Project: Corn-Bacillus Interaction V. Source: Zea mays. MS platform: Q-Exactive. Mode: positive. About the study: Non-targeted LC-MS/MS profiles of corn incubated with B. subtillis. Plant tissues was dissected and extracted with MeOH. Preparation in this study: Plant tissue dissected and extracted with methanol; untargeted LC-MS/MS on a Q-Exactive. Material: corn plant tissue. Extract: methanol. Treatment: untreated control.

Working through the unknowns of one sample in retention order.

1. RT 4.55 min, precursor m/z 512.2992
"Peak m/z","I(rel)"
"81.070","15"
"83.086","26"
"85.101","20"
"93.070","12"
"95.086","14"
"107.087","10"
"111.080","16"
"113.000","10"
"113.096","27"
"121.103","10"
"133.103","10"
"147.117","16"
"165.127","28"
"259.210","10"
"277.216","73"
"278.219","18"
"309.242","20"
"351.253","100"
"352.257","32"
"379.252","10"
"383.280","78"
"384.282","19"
Fragments with one fitting formula: 147.117 C11H15+, 107.087 C8H11+, 95.086 C7H11+, 93.070 C7H9+, 85.101 C6H13+, 83.086 C6H11+, 81.070 C6H9+.

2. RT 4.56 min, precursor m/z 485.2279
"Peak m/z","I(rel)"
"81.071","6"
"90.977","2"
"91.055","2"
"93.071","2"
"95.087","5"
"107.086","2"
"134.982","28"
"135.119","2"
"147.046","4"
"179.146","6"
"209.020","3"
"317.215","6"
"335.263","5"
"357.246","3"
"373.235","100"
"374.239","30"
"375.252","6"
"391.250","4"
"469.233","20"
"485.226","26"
Fragments with one fitting formula: 95.087 C7H11+, 81.071 C6H9+.

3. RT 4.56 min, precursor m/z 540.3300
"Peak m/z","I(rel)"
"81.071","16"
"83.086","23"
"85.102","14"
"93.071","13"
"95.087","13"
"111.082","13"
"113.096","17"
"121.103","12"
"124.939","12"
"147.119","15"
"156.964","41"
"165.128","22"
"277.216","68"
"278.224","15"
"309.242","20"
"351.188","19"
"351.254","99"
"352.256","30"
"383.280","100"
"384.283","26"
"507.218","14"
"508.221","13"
Fragments with one fitting formula: 95.087 C7H11+, 93.071 C7H9+, 85.102 C6H13+, 83.086 C6H11+, 81.071 C6H9+.

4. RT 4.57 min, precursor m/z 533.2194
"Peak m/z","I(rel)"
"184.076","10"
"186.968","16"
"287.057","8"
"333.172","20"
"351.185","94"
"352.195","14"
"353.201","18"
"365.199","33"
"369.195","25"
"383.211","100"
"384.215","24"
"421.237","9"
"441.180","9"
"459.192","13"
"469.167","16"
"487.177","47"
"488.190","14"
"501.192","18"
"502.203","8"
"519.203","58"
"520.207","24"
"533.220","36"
Neutral losses: CH4O to 501.192, C2H6O to 487.177.

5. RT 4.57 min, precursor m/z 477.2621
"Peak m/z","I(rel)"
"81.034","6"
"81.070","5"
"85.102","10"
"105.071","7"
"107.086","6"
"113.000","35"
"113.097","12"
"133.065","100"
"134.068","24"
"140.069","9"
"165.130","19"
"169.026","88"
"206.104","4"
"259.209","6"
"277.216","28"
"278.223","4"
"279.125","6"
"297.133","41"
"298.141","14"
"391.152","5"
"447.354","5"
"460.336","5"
Fragments with one fitting formula: 113.097 C7H13O+, 107.086 C8H11+, 105.071 C8H9+, 85.102 C6H13+, 81.034 C5H5O+.

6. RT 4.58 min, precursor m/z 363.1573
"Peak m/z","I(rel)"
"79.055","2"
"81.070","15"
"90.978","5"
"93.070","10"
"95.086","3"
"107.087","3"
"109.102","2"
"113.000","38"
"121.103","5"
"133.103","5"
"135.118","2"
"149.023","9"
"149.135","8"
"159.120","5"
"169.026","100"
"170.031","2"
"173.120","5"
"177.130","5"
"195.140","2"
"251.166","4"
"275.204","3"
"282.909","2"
Fragments with one fitting formula: 93.070 C7H9+, 81.070 C6H9+.

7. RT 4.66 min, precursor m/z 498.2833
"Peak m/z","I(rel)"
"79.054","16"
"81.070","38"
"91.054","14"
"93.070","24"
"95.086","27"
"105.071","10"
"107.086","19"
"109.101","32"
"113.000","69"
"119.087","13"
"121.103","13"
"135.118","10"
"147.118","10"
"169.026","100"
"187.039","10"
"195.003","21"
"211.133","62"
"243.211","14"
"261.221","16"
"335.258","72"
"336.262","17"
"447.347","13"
Ranked ion formulas (unconfirmed): C22H45NO9P+ (88% of fragment height). Fragments with one fitting formula: 109.101 C8H13+, 107.086 C8H11+, 105.071 C8H9+, 95.086 C7H11+, 93.070 C7H9+, 91.054 C7H7+, 81.070 C6H9+, 79.054 C6H7+.

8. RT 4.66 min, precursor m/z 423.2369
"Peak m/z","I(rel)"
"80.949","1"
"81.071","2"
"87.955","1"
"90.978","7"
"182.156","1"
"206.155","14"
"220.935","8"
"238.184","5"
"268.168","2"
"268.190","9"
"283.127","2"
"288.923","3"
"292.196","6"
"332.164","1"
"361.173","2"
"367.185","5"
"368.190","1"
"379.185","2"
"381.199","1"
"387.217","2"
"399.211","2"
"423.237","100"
Neutral losses: 2 H2O to 387.217. Fragments with one fitting formula: 81.071 C6H9+.

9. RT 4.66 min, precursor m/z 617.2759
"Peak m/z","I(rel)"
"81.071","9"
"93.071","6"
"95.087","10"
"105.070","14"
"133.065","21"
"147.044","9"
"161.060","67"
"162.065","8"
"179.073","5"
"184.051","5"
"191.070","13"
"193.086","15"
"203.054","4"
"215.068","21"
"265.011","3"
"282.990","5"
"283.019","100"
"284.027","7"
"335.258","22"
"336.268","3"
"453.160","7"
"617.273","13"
Fragments with one fitting formula: 105.070 C8H9+, 95.087 C7H11+, 93.071 C7H9+, 81.071 C6H9+.

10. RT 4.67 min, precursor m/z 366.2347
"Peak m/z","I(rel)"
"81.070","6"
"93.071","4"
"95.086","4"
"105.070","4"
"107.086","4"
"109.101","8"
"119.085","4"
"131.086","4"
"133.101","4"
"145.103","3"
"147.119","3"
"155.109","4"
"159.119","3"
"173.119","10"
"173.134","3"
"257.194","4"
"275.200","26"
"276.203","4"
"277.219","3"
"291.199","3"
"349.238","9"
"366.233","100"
Fragments with one fitting formula: 133.101 C10H13+, 131.086 C10H11+, 119.085 C9H11+, 109.101 C8H13+, 107.086 C8H11+, 105.070 C8H9+, 95.086 C7H11+, 93.071 C7H9+, 81.070 C6H9+.

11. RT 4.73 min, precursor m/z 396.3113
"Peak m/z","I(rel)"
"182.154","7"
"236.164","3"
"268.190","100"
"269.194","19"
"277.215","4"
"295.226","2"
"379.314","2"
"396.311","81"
Ranked ion formulas (unconfirmed): C23H42NO4+ (79% of fragment height). Under C23H42NO4+: fragments: 268.190 C15H26NO3+, 182.154 C11H20NO+.

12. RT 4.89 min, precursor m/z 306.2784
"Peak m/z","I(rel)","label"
"79.055","3","C6H7+"
"81.070","7","C6H9+"
"83.086","3","C6H11+"
"91.055","3","C7H7+"
"93.071","3","C7H9+"
"95.049","6","C6H7O+"
"95.086","7","C7H11+"
"98.061","5","C5H8NO+"
"105.071","3",""
"107.086","6","C8H11+"
"109.101","4","C8H13+"
"119.087","3",""
"133.103","3",""
"145.103","3",""
"147.119","2",""
"149.098","3",""
"151.112","8","C10H15O+"
"163.112","5","C11H15O+"
"165.130","3",""
"257.194","3",""
"275.200","9",""
"306.279","100","C20H36NO+ precursor"
The ion is C20H36NO+. A better scan would help confirm this. Confidence 0.95.

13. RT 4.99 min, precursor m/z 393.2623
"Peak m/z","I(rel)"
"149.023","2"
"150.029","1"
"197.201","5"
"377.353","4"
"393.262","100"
Best ion formula, uncertain: C23H37O5+. A better scan would help confirm this.

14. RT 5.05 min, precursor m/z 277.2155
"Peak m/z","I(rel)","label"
"79.054","39","C6H7+"
"81.070","25","C6H9+"
"91.054","13","C7H7+"
"93.070","74","C7H9+"
"95.086","21","C7H11+"
"105.070","10","C8H9+"
"107.086","44","C8H11+"
"109.101","17","C8H13+"
"119.086","12","C9H11+"
"121.101","51","C9H13+"
"133.101","16","C10H13+"
"135.117","72","C10H15+"
"136.120","11",""
"137.060","10","C8H9O2+"
"147.044","77",""
"147.117","10","C11H15+"
"149.133","28","C11H17+"
"165.055","100",""
"166.058","13",""
"203.107","23",""
"221.117","49",""
"277.216","60","C18H29O2+ precursor"
The ion is C18H29O2+. Confidence 1.00.

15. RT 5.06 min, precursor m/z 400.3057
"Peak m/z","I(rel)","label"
"81.070","25","C6H9+"
"83.086","22","C6H11+"
"85.101","22","C6H13+"
"91.055","14","C7H7+"
"93.070","23","C7H9+"
"95.086","26","C7H11+"
"107.087","15","C8H11+"
"111.081","22","C7H11O+"
"113.096","21","C7H13O+"
"121.102","13","C9H13+"
"133.103","14",""
"147.119","14",""
"151.113","13",""
"163.114","14",""
"165.128","39","C11H17O+"
"181.122","36","C11H17O2+"
"208.134","37","C12H18NO2+"
"226.144","36","C12H20NO3+"
"277.216","100",""
"278.224","14","C18H30O2+•"
"351.252","37","C21H35O4+ loss of CH7NO"
"383.281","20","C22H39O5+ loss of NH3"
Best ion formula, uncertain: C22H42NO5+. Confidence 0.76.

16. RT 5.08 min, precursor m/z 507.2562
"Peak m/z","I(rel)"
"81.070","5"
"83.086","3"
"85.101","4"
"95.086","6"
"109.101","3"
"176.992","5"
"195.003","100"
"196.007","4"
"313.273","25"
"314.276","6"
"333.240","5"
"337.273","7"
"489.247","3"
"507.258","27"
Fragments with one fitting formula: 95.086 C7H11+, 81.070 C6H9+.

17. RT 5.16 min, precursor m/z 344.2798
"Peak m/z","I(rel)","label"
"79.054","10","C6H7+"
"81.070","16","C6H9+"
"83.086","16","C6H11+"
"88.076","15",""
"93.070","15","C7H9+"
"95.086","11","C7H11+"
"97.101","49","C7H13+"
"99.080","37","C6H11O+"
"107.086","28","C8H11+"
"109.101","10","C8H13+"
"125.096","85","C8H13O+"
"135.080","24","C9H11O+"
"135.117","10","C10H15+"
"151.112","14","C10H15O+"
"153.091","25","C9H13O2+"
"203.128","100","C10H19O4+"
"204.131","15",""
"259.205","13","C18H27O+ loss of CH11NO3"
"277.216","59","C18H29O2+ loss of CH9NO2"
"278.219","13",""
"291.231","16","C19H31O2+ loss of 2 H2O + NH3"
"309.242","25","C19H33O3+ loss of H2O + NH3"
Ion C19H38NO4+, likely [M+NH4]+ of C19H34O4; structure open. Class: Fatty Acyls. Confidence 0.87.

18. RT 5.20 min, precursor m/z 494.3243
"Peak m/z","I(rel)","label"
"81.070","15","C6H9+"
"83.086","5","C6H11+"
"93.070","4","C7H9+"
"95.086","14","C7H11+"
"97.101","4",""
"104.107","8","C5H14NO+"
"107.086","3",""
"109.101","7","C8H13+"
"113.000","11","CH6O4P+"
"121.101","3",""
"123.117","4",""
"124.938","4",""
"133.101","3",""
"156.964","13",""
"169.026","16","C4H10O5P+"
"184.073","11","C5H15NO4P+"
"187.037","5","C4H12O6P+"
"263.236","3",""
"337.273","100","C21H37O3+"
"338.277","32",""
"339.280","5",""
"462.206","4",""
Likely the lipid LPE 19:1 (C24H48NO7P, [M+H]+). Confidence 0.73.

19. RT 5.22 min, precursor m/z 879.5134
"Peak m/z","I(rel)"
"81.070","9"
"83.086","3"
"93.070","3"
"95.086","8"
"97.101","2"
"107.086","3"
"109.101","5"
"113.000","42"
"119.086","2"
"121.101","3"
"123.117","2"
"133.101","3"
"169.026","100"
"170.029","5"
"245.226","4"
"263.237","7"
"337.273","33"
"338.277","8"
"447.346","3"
Fragments with one fitting formula: 95.086 C7H11+, 81.070 C6H9+.

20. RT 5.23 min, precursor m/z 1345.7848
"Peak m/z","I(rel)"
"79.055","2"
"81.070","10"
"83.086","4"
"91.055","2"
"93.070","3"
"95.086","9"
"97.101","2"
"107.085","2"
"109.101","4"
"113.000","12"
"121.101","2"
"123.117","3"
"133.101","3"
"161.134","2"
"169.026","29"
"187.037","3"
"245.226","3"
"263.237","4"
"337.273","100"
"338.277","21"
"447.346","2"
Fragments with one fitting formula: 95.086 C7H11+, 81.070 C6H9+.

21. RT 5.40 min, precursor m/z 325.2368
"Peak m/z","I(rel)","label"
"81.070","3",""
"93.070","2",""
"95.086","2",""
"97.101","5","C7H13+"
"99.080","6","C6H11O+"
"107.086","3",""
"125.096","5","C8H13O+"
"275.200","4",""
"277.215","2",""
"293.211","100","C18H29O3+ loss of CH4O"
"294.214","25",""
"295.219","2",""
"307.226","10","C19H31O3+ loss of H2O"
"308.229","3",""
Tentatively the lipid FA 18:3;O2 methyl ester (C19H32O4, [M+H]+). Confidence 0.66.

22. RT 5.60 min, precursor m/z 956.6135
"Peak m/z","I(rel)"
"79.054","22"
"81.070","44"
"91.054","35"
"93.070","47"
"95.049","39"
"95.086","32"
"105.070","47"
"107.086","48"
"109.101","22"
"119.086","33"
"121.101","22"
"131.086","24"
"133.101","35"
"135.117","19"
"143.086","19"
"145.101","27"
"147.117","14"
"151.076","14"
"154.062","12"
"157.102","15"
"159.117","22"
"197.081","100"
Fragments with one fitting formula: 159.117 C12H15+, 157.102 C12H13+, 147.117 C11H15+, 145.101 C11H13+, 143.086 C11H11+, 135.117 C10H15+, 133.101 C10H13+, 131.086 C10H11+, 121.101 C9H13+, 119.086 C9H11+, 109.101 C8H13+, 107.086 C8H11+, 105.070 C8H9+, 95.086 C7H11+, 93.070 C7H9+, 91.054 C7H7+, 81.070 C6H9+, 79.054 C6H7+. Often a marker: 91.054 (benzyl or tropylium); isomers are possible.
